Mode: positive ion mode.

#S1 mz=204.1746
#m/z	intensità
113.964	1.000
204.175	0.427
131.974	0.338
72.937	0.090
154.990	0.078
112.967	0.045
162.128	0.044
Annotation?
Ion formula probably C14H22N+. This ion alone may not settle the call. Some main peaks are unassigned, so the spectrum may be mixed. Observed at 475 s.

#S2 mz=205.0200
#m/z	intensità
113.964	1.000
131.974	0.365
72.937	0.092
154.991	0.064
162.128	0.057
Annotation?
Reads as inorganic or metal-containing ion. Observed at 477 s.

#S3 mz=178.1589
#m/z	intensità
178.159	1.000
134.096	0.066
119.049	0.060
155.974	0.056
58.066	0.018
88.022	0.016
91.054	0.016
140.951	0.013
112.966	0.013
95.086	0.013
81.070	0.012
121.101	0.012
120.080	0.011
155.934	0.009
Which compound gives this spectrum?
Ion formula probably C12H20N+. Observed at 475 s.

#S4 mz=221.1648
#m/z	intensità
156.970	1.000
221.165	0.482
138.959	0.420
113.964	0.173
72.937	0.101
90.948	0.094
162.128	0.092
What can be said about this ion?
Reads as inorganic or metal-containing ion. Observed at 477 s.

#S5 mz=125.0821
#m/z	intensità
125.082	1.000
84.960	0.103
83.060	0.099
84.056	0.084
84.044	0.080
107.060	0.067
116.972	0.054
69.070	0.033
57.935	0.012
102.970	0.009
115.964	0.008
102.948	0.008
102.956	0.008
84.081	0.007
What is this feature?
Ion formula probably C5H9N4+. Observed at 474 s.

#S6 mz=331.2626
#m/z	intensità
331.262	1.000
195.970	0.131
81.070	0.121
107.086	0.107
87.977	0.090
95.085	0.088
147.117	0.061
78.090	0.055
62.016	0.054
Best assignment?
Ion formula probably C22H35O2+. Observed at 475 s.
Structure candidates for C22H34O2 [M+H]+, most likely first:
- COC1CCC2(C)C(=CCC3C2CCC2(C)C(C(C)=O)CCC32)C1 11%
- CC(=O)OC1(C)CCC2C3CCC4CC=CCC4(C)C3CCC21C 7%
- CC12CCC(O)CC1CCC1C2CCC23CCC4OC4C2CCC13 4%
- not listed 78%
Assigned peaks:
- m/z 331.262 C22H35O2+ (precursor)
- m/z 147.117 C11H15+ loss of C11H20O2
- m/z 107.086 C8H11+
- m/z 95.085 C7H11+
- m/z 81.070 C6H9+

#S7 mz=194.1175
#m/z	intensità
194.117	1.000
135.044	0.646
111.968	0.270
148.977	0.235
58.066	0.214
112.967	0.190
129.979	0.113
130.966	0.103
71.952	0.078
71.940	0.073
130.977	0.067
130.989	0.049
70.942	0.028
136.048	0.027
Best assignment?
C11H16NO2+; most likely C11H16NO2 as [M]+. No structure assigned. Observed at 478 s.

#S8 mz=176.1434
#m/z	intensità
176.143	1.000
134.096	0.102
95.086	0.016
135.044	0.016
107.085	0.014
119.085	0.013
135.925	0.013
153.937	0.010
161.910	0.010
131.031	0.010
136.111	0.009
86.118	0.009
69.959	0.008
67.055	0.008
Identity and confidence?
Composition C12H18N+; not identified further. A better scan would help confirm this. Observed at 477 s.
Assigned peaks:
- m/z 176.143 C12H18N+ (precursor)
- m/z 134.096 C9H12N+ loss of C3H6
- m/z 119.085 C9H11+ loss of C3H7N
- m/z 107.085 C8H11+ loss of C4H7N
- m/z 95.086 C7H11+ loss of C5H7N
- m/z 67.055 C5H7+ loss of C7H11N

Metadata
Sample origin: Rattus
MS platform: Q Exactive
Preparation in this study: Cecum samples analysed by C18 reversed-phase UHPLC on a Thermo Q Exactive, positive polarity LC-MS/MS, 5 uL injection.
Material: cecum
Method: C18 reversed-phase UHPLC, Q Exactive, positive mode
Title: SEED - Rat Cecum
Tags: SEED, CMI, rat, cecum
Accession: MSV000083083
